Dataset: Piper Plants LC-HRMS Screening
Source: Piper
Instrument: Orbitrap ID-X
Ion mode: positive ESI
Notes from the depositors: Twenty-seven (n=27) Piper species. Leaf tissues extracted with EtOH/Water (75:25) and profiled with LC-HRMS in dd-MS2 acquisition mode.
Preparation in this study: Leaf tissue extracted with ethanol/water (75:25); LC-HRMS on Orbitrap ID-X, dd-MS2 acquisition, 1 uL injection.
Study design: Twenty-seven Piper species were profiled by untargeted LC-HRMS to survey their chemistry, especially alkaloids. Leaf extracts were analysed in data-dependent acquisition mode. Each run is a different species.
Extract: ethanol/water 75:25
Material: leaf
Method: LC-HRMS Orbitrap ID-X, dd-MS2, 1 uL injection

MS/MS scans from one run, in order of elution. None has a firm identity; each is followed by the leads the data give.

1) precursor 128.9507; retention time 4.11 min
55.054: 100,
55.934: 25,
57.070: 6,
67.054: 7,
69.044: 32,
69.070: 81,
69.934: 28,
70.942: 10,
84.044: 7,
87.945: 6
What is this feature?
Best ion formula, uncertain: C2H3Cl2O2+. The call may need more than this one scan. Much of the strong signal is not assigned to this ion.

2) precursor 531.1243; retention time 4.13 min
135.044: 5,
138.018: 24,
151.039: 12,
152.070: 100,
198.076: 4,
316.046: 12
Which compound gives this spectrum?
Candidate ion formulas, none certain: C24H23N2O12+ (score 0.60, explains 84%). If C24H23N2O12+: fragments: 316.046 C15H10NO7+, 198.076 C9H12NO4+, 152.070 C8H10NO2+, 151.039 C8H7O3+, 138.018 C6H4NO3+, 135.044 C8H7O2+.

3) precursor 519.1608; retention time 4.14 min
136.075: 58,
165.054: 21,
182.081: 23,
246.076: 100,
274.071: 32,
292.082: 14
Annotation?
Candidate ion formulas, none certain: C24H27N2O11+ (score 0.64, explains 94%). If C24H27N2O11+: main product ions: 292.082 C14H14NO6+, 274.071 C14H12NO5+, 246.076 C13H12NO4+, 182.081 C9H12NO3+, 165.054 C9H9O3+, 136.075 C8H10NO+.
